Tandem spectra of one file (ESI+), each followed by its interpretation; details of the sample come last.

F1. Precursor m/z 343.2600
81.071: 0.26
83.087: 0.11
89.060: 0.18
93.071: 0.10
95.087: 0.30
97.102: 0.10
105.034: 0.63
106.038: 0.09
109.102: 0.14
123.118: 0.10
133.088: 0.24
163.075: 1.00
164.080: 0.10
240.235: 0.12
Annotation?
By mass alone: 123.118 C9H15+, 109.102 C8H13+, 97.102 C7H13+, 95.087 C7H11+, 93.071 C7H9+, 89.060 C4H9O2+, 83.087 C6H11+, 81.071 C6H9+. Tentative formulas, best first: C18H35N2O4+ (81% of fragment height). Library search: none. Elutes at 306 s.

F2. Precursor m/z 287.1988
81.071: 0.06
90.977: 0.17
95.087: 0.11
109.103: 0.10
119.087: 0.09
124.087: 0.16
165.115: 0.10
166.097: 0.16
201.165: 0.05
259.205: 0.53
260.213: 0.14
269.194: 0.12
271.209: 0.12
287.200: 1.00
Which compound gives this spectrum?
Ion formula probably C19H27O2+. A better scan would help confirm this. Elutes at 306 s.

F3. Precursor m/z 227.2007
81.071: 0.27 C6H9+ (C8H18O2 lost)
83.086: 0.16 C6H11+ (C8H16O2 lost)
85.066: 0.11 C5H9O+ (C9H18O lost)
90.977: 1.00
95.086: 0.46 C7H11+ (C7H16O2 lost)
97.102: 0.16 C7H13+ (C7H14O2 lost)
105.034: 0.19
107.086: 0.13 C8H11+ (C6H16O2 lost)
109.102: 0.34 C8H13+ (C6H14O2 lost)
121.101: 0.15 C9H13+ (C5H14O2 lost)
135.119: 0.14
151.039: 0.43
158.966: 0.10
227.204: 0.42 precursor
What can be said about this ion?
Ion C14H27O2+, likely [M+H]+ of C14H26O2; structure open. (p = 0.98). Elutes at 306 s.

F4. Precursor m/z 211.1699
81.071: 0.35 C6H9+ (C7H14O2 lost)
83.086: 0.31 C6H11+ (C7H12O2 lost)
85.029: 0.85 C4H5O2+ (C9H18 lost)
88.076: 0.33
95.086: 0.77 C7H11+ (C6H12O2 lost)
97.065: 0.43 C6H9O+ (C7H14O lost)
99.045: 0.40 C5H7O2+ (C8H16 lost)
105.035: 0.35
109.102: 0.54 C8H13+ (C5H10O2 lost)
115.112: 0.45 C7H15O+ (C6H8O lost)
123.118: 0.27
149.060: 0.56
193.158: 0.36 C13H21O+ (H2O lost)
211.169: 1.00 precursor
What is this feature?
Ion C13H23O2+, likely [M+H]+ of C13H22O2; structure open. (p = 0.82). Elutes at 306 s.

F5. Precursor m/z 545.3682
89.060: 0.19 C4H9O2+
118.088: 0.04
123.118: 0.03 C9H15+
124.113: 0.05
133.065: 0.02 C9H9O+
133.087: 0.03 C6H13O3+
213.126: 0.03
273.979: 0.02
469.380: 0.02
503.322: 0.04 C24H48NaO9+ (C3H6 lost)
504.326: 0.03
515.358: 0.02 C26H52NaO8+ (CH2O lost)
545.367: 1.00 precursor
What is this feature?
Ion C27H54NaO9+, likely [M+Na]+ of C27H54O9; structure open. Likely class: Organooxygen compounds. Another ion of the same compound would help confirm this. (p = 0.90). Elutes at 307 s.

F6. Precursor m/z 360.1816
81.071: 0.28 C6H9+
91.055: 1.00 C7H7+
95.086: 0.23 C7H11+
97.102: 0.23 C7H13+
105.035: 0.29 C7H5O+
109.103: 0.20 C8H13+
123.118: 0.27 C9H15+
145.103: 0.21 C11H13+
149.061: 0.19 C9H9O2+
151.883: 0.13
151.898: 0.14
163.077: 0.62
184.135: 0.17 C10H18NO2+ (C10H8O3 lost)
268.304: 0.82
Best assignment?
Ion formula probably C20H26NO5+. A better scan would help confirm this. (p = 0.78). Elutes at 307 s.

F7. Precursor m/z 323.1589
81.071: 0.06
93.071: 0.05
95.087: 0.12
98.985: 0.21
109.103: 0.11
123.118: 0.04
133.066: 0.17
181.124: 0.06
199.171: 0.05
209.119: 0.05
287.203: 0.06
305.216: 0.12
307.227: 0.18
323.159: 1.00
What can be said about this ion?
By mass alone: 123.118 C9H15+, 109.103 C8H13+, 95.087 C7H11+, 93.071 C7H9+, 81.071 C6H9+. No confident formula. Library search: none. Elutes at 307 s.

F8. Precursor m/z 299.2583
81.070: 0.73 C6H9+
83.086: 0.84 C6H11+
93.071: 0.27 C7H9+
95.086: 0.63 C7H11+
97.102: 0.75 C7H13+
109.102: 0.63 C8H13+ (C10H22O3 lost)
111.118: 0.41 C8H15+ (C10H20O3 lost)
123.118: 0.40 C9H15+ (C9H20O3 lost)
133.103: 0.28
135.118: 0.34 C10H15+ (C8H20O3 lost)
195.138: 1.00
245.227: 0.47 C18H29+ (3 H2O lost)
263.241: 0.30
283.195: 0.63
What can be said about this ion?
Ion C18H35O3+, likely [M+H]+ of C18H34O3; structure open. (p = 0.78). Elutes at 308 s.

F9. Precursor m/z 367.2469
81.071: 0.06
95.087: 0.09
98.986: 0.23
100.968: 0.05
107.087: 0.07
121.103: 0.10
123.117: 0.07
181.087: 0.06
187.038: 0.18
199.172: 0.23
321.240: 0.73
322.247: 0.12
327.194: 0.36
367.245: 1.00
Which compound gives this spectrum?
Ion formula probably C19H36NaO5+. A better scan would help confirm this. Elutes at 308 s.

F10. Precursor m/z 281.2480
81.070: 0.21 C6H9+
83.086: 0.17 C6H11+ (C12H22O2 lost)
95.086: 0.28 C7H11+ (C11H22O2 lost)
97.102: 0.14 C7H13+ (C11H20O2 lost)
107.086: 0.20 C8H11+ (C10H22O2 lost)
109.102: 0.31 C8H13+ (C10H20O2 lost)
121.101: 0.15 C9H13+ (C9H20O2 lost)
123.118: 0.13 C9H15+ (C9H18O2 lost)
133.065: 1.00
135.082: 0.13
135.119: 0.13
149.132: 0.15 C11H17+ (C7H16O2 lost)
195.138: 0.75 C12H19O2+ (C6H14 lost)
265.220: 0.12
Identity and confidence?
The ion is C18H33O2+. (p = 1.00). Elutes at 309 s.

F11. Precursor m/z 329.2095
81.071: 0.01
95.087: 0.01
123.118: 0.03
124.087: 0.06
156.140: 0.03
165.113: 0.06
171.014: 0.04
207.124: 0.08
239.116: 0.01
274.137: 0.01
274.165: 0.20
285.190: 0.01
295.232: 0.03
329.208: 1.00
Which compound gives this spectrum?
The ion is C19H30NaO3+. Another ion of the same compound would help confirm this. Elutes at 309 s.

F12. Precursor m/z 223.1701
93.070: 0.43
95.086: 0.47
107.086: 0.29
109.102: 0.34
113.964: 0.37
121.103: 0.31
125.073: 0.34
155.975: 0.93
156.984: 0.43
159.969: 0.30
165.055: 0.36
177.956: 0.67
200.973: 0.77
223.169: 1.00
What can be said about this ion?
Ion formula probably C14H23O2+. Some main peaks are unassigned, so the spectrum may be mixed. Elutes at 309 s.

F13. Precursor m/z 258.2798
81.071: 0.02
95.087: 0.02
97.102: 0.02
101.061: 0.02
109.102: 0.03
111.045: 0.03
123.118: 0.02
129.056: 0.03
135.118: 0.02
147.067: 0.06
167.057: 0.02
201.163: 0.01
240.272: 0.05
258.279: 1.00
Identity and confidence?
Ion formula probably C16H36NO+. Elutes at 310 s.

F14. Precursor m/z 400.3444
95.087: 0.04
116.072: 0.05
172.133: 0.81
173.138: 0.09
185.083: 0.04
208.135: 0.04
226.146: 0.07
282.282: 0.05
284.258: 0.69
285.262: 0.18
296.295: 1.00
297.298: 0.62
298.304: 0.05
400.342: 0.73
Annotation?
Tentative formulas, best first: C23H46NO4+ (72% of fragment height). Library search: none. Elutes at 310 s.

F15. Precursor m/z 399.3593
95.087: 0.02
109.102: 0.02
129.056: 0.02
172.133: 0.11 C9H18NO2+
199.074: 0.05
284.258: 0.11 C17H34NO2+ (C6H13NO lost)
296.295: 1.00 C19H38NO+ (C4H9NO2 lost)
297.298: 0.22
What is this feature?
Likely pendecamaine, CCCCCCCCCCCCCCCC(=O)NCCC[N+](C)(C)CC(=O)[O-] or a close isomer (C23H46N2O3, [M+H]+). (p = 0.80). Elutes at 312 s.
Chance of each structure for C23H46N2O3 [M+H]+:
  pendecamaine, CCCCCCCCCCCCCCCC(=O)NCCC[N+](C)(C)CC(=O)[O-] (80%)
  other (20%)

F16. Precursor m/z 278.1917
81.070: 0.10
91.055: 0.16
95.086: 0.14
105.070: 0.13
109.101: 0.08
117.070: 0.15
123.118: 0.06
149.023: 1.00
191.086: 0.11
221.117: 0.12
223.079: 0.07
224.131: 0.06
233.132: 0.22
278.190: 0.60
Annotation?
The ion is C20H24N+. Elutes at 312 s.

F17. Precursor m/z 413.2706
81.071: 0.03
89.061: 0.14
91.055: 0.03
97.102: 0.03
115.076: 0.47 C6H11O2+
119.086: 1.00 C9H11+
133.065: 0.59 C9H9O+
133.087: 0.05
135.082: 0.05 C9H11O+
177.090: 0.04
231.065: 0.04 C13H11O4+ (C13H26 lost)
301.146: 0.04
396.424: 0.04
413.269: 0.43 precursor
Which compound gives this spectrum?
Ion formula probably C26H37O4+. A better scan would help confirm this. (p = 0.60). Elutes at 313 s.

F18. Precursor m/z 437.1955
89.061: 0.04
119.151: 0.02
121.103: 0.03 C9H13+
134.019: 0.02
149.025: 0.10
321.146: 0.02 C19H22NaO3+ (C5H8O3 lost)
367.297: 0.02
371.164: 0.17
373.159: 0.02
437.193: 1.00 precursor
Which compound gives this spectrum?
Ion formula probably C24H30NaO6+. A better scan would help confirm this. (p = 0.71). Elutes at 313 s.

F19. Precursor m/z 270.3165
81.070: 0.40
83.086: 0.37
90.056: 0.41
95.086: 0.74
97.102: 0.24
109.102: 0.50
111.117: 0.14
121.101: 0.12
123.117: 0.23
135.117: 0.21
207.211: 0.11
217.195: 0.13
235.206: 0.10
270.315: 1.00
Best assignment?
Ion formula probably C18H40N+. A better scan would help confirm this. Elutes at 313 s.

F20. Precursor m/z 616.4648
80.056: 0.04
85.102: 0.17 C6H13+
87.045: 0.13 C4H7O2+
89.060: 1.00 C4H9O2+
90.064: 0.05
102.069: 0.04
117.091: 0.10 C6H13O2+
124.082: 0.04
133.086: 0.58 C6H13O3+
134.090: 0.03
177.112: 0.19 C8H17O4+
221.141: 0.04
229.219: 0.05
599.450: 0.04
What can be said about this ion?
[M+NH4]+ of C30H62O11; a weak lead is CCCCCCCCCCOCCOCCOCCOCCOCCOCCOCCOCCOCCOCCO or something close to it. Likely class: Organooxygen compounds. (p = 0.60). Elutes at 313 s.
Chance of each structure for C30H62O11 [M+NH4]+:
  CCCCCCCCCCOCCOCCOCCOCCOCCOCCOCCOCCOCCOCCO (60%)
  other (40%)

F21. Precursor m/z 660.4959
80.055: 0.11
85.102: 0.11 C6H13+
87.045: 0.25 C4H7O2+
89.060: 1.00 C4H9O2+
102.068: 0.17
117.091: 0.09 C6H13O2+
124.081: 0.11
133.086: 0.59 C6H13O3+
146.094: 0.06
177.112: 0.20 C8H17O4+
188.103: 0.05
221.142: 0.07
283.263: 0.18 C18H35O2+
311.294: 0.09 C20H39O2+
What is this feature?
[M+NH4]+ of C32H66O12; a weak lead is CCCCCCCCCCOCCOCCOCCOCCOCCOCCOCCOCCOCCOCCOCCO or something close to it. (p = 0.54). Elutes at 313 s.
Chance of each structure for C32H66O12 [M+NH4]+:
  CCCCCCCCCCOCCOCCOCCOCCOCCOCCOCCOCCOCCOCCOCCO (54%)
  other (46%)

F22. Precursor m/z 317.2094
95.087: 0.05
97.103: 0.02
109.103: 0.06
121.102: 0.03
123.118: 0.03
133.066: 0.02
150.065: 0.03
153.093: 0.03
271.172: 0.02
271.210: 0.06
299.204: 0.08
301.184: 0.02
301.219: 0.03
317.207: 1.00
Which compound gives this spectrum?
By mass alone: 153.093 C9H13O2+, 123.118 C9H15+, 121.102 C9H13+, 97.103 C7H13+, 95.087 C7H11+. No confident formula. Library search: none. Elutes at 314 s.

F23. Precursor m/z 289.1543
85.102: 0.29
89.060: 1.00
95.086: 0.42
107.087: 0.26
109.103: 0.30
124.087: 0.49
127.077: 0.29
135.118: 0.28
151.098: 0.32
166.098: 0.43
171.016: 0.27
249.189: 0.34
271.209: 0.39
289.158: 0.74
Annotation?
By mass alone: 135.118 C10H15+, 109.103 C8H13+, 107.087 C8H11+, 95.086 C7H11+, 89.060 C4H9O2+, 85.102 C6H13+. No confident formula. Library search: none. Elutes at 314 s.

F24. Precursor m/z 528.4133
85.102: 0.26 C6H13+
87.045: 0.06 C4H7O2+
89.060: 1.00 C4H9O2+
90.064: 0.05
117.092: 0.04 C6H13O2+
119.086: 0.13 C9H11+
133.086: 0.52 C6H13O3+
141.165: 0.04 C10H21+
177.112: 0.17 C8H17O4+
229.217: 0.08 C14H29O2+
273.246: 0.05
371.234: 0.06
511.387: 0.11 C26H55O9+ (NH3 lost)
512.396: 0.04
What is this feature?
[M+NH4]+ of C26H54O9; a weak lead is CCCCCCCCCCOCCOCCOCCOCCOCCOCCOCCOCCO or something close to it. Likely class: Organooxygen compounds. (p = 0.51). Elutes at 315 s.
Chance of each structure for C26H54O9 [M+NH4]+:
  CCCCCCCCCCOCCOCCOCCOCCOCCOCCOCCOCCO (47%)
  CC(C)CCCCCCCOCCOCCOCCOCCOCCOCCOCCOCCO (8%)
  CCCCCC(CCC)COCCOCCOCCOCCOCCOCCOCCOCCO (4%)
  other (41%)

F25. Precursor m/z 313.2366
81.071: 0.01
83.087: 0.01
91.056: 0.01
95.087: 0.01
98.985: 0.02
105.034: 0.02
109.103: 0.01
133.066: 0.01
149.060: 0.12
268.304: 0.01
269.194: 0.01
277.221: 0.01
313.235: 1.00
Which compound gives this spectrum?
By mass alone: 109.103 C8H13+, 95.087 C7H11+, 91.056 C7H7+, 83.087 C6H11+, 81.071 C6H9+. No confident formula. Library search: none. Elutes at 316 s.

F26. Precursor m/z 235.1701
81.071: 0.02 C6H9+ (C9H14O2 lost)
83.086: 0.02 C6H11+ (C9H12O2 lost)
95.086: 0.03 C7H11+ (C8H12O2 lost)
107.086: 0.01 C8H11+ (C7H12O2 lost)
109.102: 0.02 C8H13+ (C7H10O2 lost)
121.101: 0.02 C9H13+ (C6H10O2 lost)
123.044: 0.01 C7H7O2+ (C8H16 lost)
135.117: 0.02 C10H15+ (C5H8O2 lost)
149.133: 0.01 C11H17+ (C4H6O2 lost)
179.107: 0.25 C11H15O2+ from *c1cc(C=O)cc(C(C)(C)C)c1O
180.110: 0.03
217.195: 0.01
219.211: 0.02
235.169: 1.00 precursor
What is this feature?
[M+H]+ of C15H22O2, probably 3,5-Ditert-butyl-4-hydroxybenzaldehyde, CC(C)(C)c1cc(C=O)cc(C(C)(C)C)c1O. (p = 0.85). Elutes at 316 s.
Chance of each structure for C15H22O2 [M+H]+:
  3,5-Ditert-butyl-4-hydroxybenzaldehyde, CC(C)(C)c1cc(C=O)cc(C(C)(C)C)c1O (85%)
  3,5-Di-tert-butylsalicylaldehyde, CC(C)(C)c1cc(C=O)c(O)c(C(C)(C)C)c1 (5%)
  other (10%)

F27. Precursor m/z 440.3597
85.102: 0.23 C6H13+
89.060: 1.00 C4H9O2+
90.064: 0.06
133.086: 0.47 C6H13O3+
134.091: 0.04
177.112: 0.16 C8H17O4+
185.191: 0.04
226.146: 0.06
229.216: 0.09 C14H29O2+
283.174: 0.13 C12H27O7+ (C10H23N lost)
315.194: 0.04
423.330: 0.21 C22H47O7+ (NH3 lost)
424.341: 0.07
424.451: 0.09
Annotation?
[M+NH4]+ of C22H46O7; a weak lead is CCCCCCCCCCOCCOCCOCCOCCOCCOCCO or something close to it. Likely class: Organooxygen compounds. (p = 0.51). Elutes at 316 s.
Chance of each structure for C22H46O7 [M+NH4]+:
  CCCCCCCCCCOCCOCCOCCOCCOCCOCCO (40%)
  CC(C)CCCCCCCOCCOCCOCCOCCOCCOCCO (6%)
  other (54%)

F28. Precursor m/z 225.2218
81.071: 0.21 C6H9+ (C9H20O lost)
83.086: 0.22 C6H11+ (C9H18O lost)
85.029: 0.33
85.102: 0.12 C6H13+ (C9H16O lost)
90.977: 1.00
95.086: 0.36 C7H11+ (C8H18O lost)
97.065: 0.11 C6H9O+ (C9H20 lost)
97.102: 0.18 C7H13+ (C8H16O lost)
99.081: 0.13 C6H11O+ (C9H18 lost)
109.102: 0.29 C8H13+ (C7H16O lost)
113.060: 0.12
123.117: 0.16 C9H15+ (C6H14O lost)
158.964: 0.12
207.174: 0.11
Best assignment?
Ion C15H29O+, likely [M+H]+ of C15H28O; structure open. (p = 0.76). Elutes at 317 s.
Chance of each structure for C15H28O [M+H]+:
  Cyclopentadecanone, O=C1CCCCCCCCCCCCCC1 (9%)
  Pentadec-8-en-2-one, CCCCCCC=CCCCCCC(C)=O (3%)
  other (88%)

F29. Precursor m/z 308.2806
81.071: 0.09 C6H9+
85.102: 0.19 C6H13+
89.060: 1.00
95.087: 0.09 C7H11+
109.101: 0.11 C8H13+ (C8H25NO4 lost)
117.056: 0.07 C5H9O3+ (C11H29NO lost)
123.118: 0.07
133.086: 0.31
151.097: 0.65 C6H15O4+ (C10H23N lost)
193.125: 0.09
221.120: 0.06
269.212: 0.08
291.201: 0.08
291.255: 0.24 C16H35O4+ (NH3 lost)
Identity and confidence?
[M+NH4]+ of C16H34O4; a weak lead is 2-[2-(2-decoxyethoxy)ethoxy]ethanol, CCCCCCCCCCOCCOCCOCCO or something close to it. (p = 0.53). Elutes at 317 s.
Chance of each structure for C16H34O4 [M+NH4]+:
  2-[2-(2-decoxyethoxy)ethoxy]ethanol, CCCCCCCCCCOCCOCCOCCO (53%)
  2-[2-[2-(8-methylnonoxy)ethoxy]ethoxy]ethanol, CC(C)CCCCCCCOCCOCCOCCO (11%)
  other (36%)

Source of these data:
Listed for the study as a whole: Homo sapiens, environmental samples
MS platform: Orbitrap (Q-Exactive)
Preparation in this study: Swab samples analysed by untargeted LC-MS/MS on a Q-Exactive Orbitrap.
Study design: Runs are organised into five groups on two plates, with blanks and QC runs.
Run details: material: swab
Accession: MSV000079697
